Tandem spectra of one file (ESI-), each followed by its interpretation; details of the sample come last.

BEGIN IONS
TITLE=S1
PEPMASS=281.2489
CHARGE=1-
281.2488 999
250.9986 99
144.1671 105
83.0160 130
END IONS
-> The ion is C18H33O2-. A better scan would help confirm this. Retention 756 s. Energy setting: 77.

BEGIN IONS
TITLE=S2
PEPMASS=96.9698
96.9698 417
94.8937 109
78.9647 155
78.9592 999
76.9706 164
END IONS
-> The ion is CH2ClO3-. A better scan would help confirm this. Estimated probability 0.91. Retention 762 s. Energy setting: 77.
Possible structures for CH3ClO3 [M-H]- (probability): chloromethanetriol, OC(O)(O)Cl 0.30 | other 0.70
Peak formulas, by exact mass: m/z 78.9592 CClO2- (loss of H2O) | m/z 96.9698 precursor

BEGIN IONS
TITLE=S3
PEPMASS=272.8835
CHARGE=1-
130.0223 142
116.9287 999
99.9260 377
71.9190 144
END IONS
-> Reads as inorganic or metal-containing ion. Estimated probability 0.65. Retention 760 s. Energy setting: 77.

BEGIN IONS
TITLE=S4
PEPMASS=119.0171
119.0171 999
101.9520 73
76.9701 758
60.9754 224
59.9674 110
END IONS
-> Best ion formula, uncertain: C4H7O2S-. Likely class: Sulfonyls. Estimated probability 0.51. Retention 759 s. Energy setting: 77.
Peak formulas, by exact mass: m/z 60.9754 CHOS- (loss of C3H6O) | m/z 76.9701 CHO2S- (loss of C3H6) | m/z 119.0171 precursor

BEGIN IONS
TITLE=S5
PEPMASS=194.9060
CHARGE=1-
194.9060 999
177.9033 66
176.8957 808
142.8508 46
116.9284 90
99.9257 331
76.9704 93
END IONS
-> Reads as inorganic or metal-containing ion. Estimated probability 0.80. Retention 757 s. Energy setting: 77.

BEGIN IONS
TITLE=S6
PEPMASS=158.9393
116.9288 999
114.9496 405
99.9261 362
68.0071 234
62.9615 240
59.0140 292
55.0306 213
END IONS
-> Reads as inorganic or metal-containing ion. Estimated probability 0.80. Retention 757 s. Energy setting: 77.

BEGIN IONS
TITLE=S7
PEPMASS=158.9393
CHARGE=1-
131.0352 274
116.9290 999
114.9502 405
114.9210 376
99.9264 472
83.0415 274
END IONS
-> Reads as inorganic or metal-containing ion. Estimated probability 0.80. Retention 764 s. Energy setting: 77.

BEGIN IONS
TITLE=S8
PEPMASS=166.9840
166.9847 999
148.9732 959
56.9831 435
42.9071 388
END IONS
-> Best ion formula, uncertain: C4H7O3S2-. Estimated probability 0.54. Retention 763 s. Energy setting: 77.
Peak formulas, by exact mass: m/z 148.9732 C4H5O2S2- (loss of H2O) | m/z 166.9847 precursor

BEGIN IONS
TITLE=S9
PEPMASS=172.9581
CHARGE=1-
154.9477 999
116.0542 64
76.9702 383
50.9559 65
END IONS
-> Best ion formula, uncertain: C2H5O5S2-. A better scan would help confirm this. Estimated probability 0.83. Retention 761 s. Energy setting: 77.
Peak formulas, by exact mass: m/z 76.9702 CHO2S- (loss of CH4O3S) | m/z 154.9477 C2H3O4S2- (loss of H2O)

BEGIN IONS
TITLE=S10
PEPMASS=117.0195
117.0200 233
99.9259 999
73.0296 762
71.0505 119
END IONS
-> The ion is C4H5O4-. The spectrum may be mixed. Retention 761 s. Energy setting: 77.

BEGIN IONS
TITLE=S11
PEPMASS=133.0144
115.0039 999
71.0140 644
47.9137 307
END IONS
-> Best ion formula, uncertain: C4H5O5-. Estimated probability 0.89. The spectrum may be mixed. Retention 762 s. Energy setting: 77.
Peak formulas, by exact mass: m/z 71.0140 C3H3O2- (loss of CH2O3) | m/z 115.0039 C4H3O4- (loss of H2O)

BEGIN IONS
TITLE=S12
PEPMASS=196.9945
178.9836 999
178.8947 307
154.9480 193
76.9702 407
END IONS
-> Reads as inorganic or metal-containing ion. Estimated probability 0.80. Retention 760 s. Energy setting: 77.

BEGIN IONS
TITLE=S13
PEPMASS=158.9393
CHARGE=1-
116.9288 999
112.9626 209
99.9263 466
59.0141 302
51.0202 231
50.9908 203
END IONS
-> Reads as inorganic or metal-containing ion. A better scan would help confirm this. Estimated probability 0.78. Retention 761 s. Energy setting: 77.

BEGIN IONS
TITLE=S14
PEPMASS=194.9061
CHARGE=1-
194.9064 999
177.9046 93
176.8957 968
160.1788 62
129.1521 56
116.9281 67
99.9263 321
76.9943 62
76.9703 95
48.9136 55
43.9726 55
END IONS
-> Reads as inorganic or metal-containing ion. Estimated probability 0.80. Retention 763 s. Energy setting: 77.

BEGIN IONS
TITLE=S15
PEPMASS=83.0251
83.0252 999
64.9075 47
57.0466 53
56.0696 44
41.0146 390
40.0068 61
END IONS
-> Best ion formula, uncertain: C3H3N2O-. Estimated probability 0.64. Retention 762 s. Energy setting: 77.

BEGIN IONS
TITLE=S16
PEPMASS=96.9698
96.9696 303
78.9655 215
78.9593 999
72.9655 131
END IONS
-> Best ion formula, uncertain: CH2ClO3-. Estimated probability 0.88. Retention 758 s. Energy setting: 77.
Possible structures for CH3ClO3 [M-H]- (probability): chloromethanetriol, OC(O)(O)Cl 0.26 | other 0.74
Peak formulas, by exact mass: m/z 78.9593 CClO2- (loss of H2O) | m/z 96.9696 precursor

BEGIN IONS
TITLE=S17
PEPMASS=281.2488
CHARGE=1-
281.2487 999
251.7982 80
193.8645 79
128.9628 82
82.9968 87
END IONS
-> The ion is C18H33O2-. A better scan would help confirm this. Retention 760 s. Energy setting: 77.

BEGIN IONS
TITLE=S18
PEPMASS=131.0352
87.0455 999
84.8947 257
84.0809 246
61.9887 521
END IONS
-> Best ion formula, uncertain: C5H7O4-. Some main peaks are unassigned, so the spectrum may be mixed. Retention 759 s. Energy setting: 77.

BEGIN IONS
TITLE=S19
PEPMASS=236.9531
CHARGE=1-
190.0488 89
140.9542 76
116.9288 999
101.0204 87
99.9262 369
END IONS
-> Reads as inorganic or metal-containing ion. A better scan would help confirm this. Estimated probability 0.78. Retention 756 s. Energy setting: 77.

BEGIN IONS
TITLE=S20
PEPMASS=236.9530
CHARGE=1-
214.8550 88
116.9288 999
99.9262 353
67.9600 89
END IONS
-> Reads as inorganic or metal-containing ion. A better scan would help confirm this. Estimated probability 0.78. Retention 760 s. Energy setting: 77.

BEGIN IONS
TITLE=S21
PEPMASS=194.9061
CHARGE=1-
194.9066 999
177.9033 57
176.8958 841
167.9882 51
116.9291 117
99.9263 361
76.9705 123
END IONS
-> Reads as inorganic or metal-containing ion. Estimated probability 0.80. Retention 760 s. Energy setting: 77.

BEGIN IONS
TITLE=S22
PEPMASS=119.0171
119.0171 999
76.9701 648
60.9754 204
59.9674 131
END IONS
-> Best ion formula, uncertain: C4H7O2S-. Likely class: Sulfonyls. Estimated probability 0.51. Retention 762 s. Energy setting: 77.
Peak formulas, by exact mass: m/z 60.9754 CHOS- (loss of C3H6O) | m/z 76.9701 CHO2S- (loss of C3H6) | m/z 119.0171 precursor

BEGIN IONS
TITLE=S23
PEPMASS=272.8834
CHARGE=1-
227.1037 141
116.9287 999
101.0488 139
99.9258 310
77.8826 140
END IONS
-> Reads as inorganic or metal-containing ion. Estimated probability 0.65. Retention 764 s. Energy setting: 77.

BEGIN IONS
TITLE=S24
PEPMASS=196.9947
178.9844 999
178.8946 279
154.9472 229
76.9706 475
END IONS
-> Reads as inorganic or metal-containing ion. Estimated probability 0.80. Retention 756 s. Energy setting: 77.

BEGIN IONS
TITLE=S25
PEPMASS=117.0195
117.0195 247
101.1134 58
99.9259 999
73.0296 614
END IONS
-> The ion is C4H5O4-. The spectrum may be mixed. Retention 757 s. Energy setting: 77.

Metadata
Acquired on: Thermo Orbitrap Exploris 240
Sample: run type: blank; material: Bacterial cells
Study: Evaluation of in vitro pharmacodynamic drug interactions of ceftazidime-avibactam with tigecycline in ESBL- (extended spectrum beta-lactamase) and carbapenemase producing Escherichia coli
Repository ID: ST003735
